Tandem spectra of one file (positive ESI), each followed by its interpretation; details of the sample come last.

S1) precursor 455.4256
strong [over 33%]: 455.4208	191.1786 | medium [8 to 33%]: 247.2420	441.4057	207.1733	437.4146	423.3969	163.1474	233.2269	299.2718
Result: Losses from the precursor: H2O to 437.4146, CH4O to 423.3969. It comes off at 16.6 min.

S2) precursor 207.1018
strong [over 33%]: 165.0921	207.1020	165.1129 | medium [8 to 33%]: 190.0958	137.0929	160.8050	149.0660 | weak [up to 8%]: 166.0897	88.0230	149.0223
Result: Ion C12H15O3+, likely [M+H]+ of C12H14O3; structure open. It comes off at 15.9 min.

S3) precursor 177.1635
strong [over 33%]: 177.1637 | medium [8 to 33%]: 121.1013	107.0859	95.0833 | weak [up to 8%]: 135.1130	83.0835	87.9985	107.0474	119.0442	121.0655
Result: Tentative composition C13H21+. It comes off at 16.5 min.

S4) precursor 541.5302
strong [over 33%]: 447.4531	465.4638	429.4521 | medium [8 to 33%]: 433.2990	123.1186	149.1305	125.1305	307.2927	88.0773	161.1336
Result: The ion is C33H69N2O3+. Another ion of the same compound would help confirm this. It comes off at 17.0 min.

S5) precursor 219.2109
strong [over 33%]: 219.2111 [C16H27+ precursor]	163.1480	149.1320 | medium [8 to 33%]: 135.1182	121.1020	107.0859 [C8H11+]	109.0992	123.1145	83.0857 [C6H11+]	164.1497
Result: Tentative composition C16H27+. This scan alone may not settle the call. It comes off at 16.1 min.

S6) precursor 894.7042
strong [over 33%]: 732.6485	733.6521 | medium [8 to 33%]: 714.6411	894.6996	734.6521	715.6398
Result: Losses from the precursor: C6H10O5 to 732.6485, C6H12O6 to 714.6411. It comes off at 16.5 min.

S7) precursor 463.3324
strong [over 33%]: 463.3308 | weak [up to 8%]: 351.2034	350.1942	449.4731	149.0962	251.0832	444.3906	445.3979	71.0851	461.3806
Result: Tentative composition C30H43N2O2+. It comes off at 16.8 min.

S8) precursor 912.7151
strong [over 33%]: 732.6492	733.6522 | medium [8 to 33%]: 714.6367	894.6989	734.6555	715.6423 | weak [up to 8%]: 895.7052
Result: Losses from the precursor: H2O to 894.6989, C6H12O6 to 732.6492. It comes off at 16.5 min.

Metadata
Source given for the study: eudicotyledons
MS platform: Maxis II q-TOF
Preparation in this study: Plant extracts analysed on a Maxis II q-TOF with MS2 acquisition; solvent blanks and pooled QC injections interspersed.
Title: Various plant parts
Accession: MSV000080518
